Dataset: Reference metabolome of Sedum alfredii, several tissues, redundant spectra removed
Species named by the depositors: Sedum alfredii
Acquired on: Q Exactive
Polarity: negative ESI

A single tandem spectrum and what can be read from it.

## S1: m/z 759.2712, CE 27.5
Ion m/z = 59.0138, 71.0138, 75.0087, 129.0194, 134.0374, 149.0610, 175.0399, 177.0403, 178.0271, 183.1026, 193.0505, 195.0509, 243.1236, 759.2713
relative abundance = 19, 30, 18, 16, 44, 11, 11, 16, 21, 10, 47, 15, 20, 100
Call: Ion formula probably C34H47O19-.
